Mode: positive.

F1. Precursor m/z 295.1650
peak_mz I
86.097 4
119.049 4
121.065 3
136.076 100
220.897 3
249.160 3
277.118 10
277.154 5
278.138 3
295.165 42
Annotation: Ion C15H23N2O4+, likely [M+H]+ of C15H22N2O4; structure open. Class: Carboxylic acids and derivatives. Estimated probability 0.95. tR 2.3 min.
Candidates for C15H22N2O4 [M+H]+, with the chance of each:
  23% H-Tyr-Ile-OH, CCC(C)C(NC(=O)C(N)Cc1ccc(O)cc1)C(=O)O
  12% H-Tyr-Leu-OH, CC(C)CC(NC(=O)C(N)Cc1ccc(O)cc1)C(=O)O
  65% other
Peak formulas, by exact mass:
  86.097 = C5H12N+
  136.076 = C8H10NO+
  277.154 = C15H21N2O3+ (loss of H2O)
  295.165 = C15H23N2O4+ precursor

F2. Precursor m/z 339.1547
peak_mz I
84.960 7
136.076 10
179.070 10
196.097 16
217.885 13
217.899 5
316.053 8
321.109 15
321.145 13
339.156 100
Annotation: Ion C16H23N2O6+, likely [M+H]+ of C16H22N2O6; structure open. Estimated probability 0.79. tR 2.3 min.
Peak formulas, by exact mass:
  136.076 = C8H10NO+
  179.070 = C10H11O3+
  196.097 = C10H14NO3+
  321.145 = C16H21N2O5+ (loss of H2O)
  339.156 = C16H23N2O6+ precursor

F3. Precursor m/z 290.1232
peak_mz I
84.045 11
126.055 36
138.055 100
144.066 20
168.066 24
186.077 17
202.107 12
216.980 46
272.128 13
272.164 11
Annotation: Ion C12H20NO7+, likely [M+H]+ of C12H19NO7; structure open. Estimated probability 0.73. tR 2.3 min.
Candidates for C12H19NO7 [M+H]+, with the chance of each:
  11% CC(=O)N(C(=O)C1CC1)C1C(O)OC(CO)C(O)C1O (in silico)
  3% C=C(C)C(=O)N(C(C)=O)C1C(O)OC(CO)C(O)C1O (in silico)
  86% other
Peak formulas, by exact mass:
  84.045 = C4H6NO+
  126.055 = C6H8NO2+
  138.055 = C7H8NO2+
  144.066 = C6H10NO3+
  168.066 = C8H10NO3+
  186.077 = C8H12NO4+
  202.107 = C9H16NO4+ (loss of C3H4O3)

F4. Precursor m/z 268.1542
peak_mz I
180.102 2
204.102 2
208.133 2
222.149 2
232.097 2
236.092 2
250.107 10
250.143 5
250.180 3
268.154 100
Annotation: Ion formula probably C14H22NO4+. tR 2.3 min.

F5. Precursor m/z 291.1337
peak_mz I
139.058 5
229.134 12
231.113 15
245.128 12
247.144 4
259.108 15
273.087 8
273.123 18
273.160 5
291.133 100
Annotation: Ion C15H19N2O4+, likely [M+H]+ of C15H18N2O4; structure open. Estimated probability 0.82. tR 2.3 min.
Peak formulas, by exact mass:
  229.134 = C14H17N2O+ (loss of CH2O3)
  231.113 = C13H15N2O2+ (loss of C2H4O2)
  245.128 = C14H17N2O2+ (loss of CH2O2)
  247.144 = C14H19N2O2+ (loss of CO2)
  259.108 = C14H15N2O3+ (loss of CH4O)
  273.123 = C15H17N2O3+ (loss of H2O)
  291.133 = C15H19N2O4+ precursor

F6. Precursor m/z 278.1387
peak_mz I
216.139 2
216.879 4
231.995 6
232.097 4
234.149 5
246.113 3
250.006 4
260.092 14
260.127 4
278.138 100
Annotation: Ion formula probably C15H20NO4+. This scan alone may not settle the call. tR 2.3 min.

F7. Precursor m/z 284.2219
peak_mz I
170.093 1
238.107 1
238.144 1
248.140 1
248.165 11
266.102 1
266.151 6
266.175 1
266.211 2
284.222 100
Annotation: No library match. No confident formula. Neutral losses: H2O to 266.211. tR 2.3 min.

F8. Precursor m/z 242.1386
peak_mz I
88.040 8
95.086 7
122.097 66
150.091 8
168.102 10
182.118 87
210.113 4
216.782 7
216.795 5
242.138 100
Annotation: Tentatively C=C(C)C1CNC(C(=O)OC)C1CC(=O)OC or a related isomer (C12H19NO4, [M+H]+). Class: Carboxylic acids and derivatives. Estimated probability 0.51. tR 2.3 min.
Candidates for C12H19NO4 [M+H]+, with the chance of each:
  36% C=C(C)C1CNC(C(=O)OC)C1CC(=O)OC
  64% other
Peak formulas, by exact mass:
  88.040 = C3H6NO2+
  95.086 = C7H11+
  122.097 = C8H12N+
  150.091 = C9H12NO+ (loss of C3H8O3)
  168.102 = C9H14NO2+ (loss of C3H6O2)
  182.118 = C10H16NO2+ (loss of C2H4O2)
  210.113 = C11H16NO3+ (loss of CH4O)
  242.138 = C12H20NO4+ precursor

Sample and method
Source given for the study: environmental samples
Extract: PPL solid-phase extraction
Material: algae extract 45% in marine DOM
Method: laboratory 8
Data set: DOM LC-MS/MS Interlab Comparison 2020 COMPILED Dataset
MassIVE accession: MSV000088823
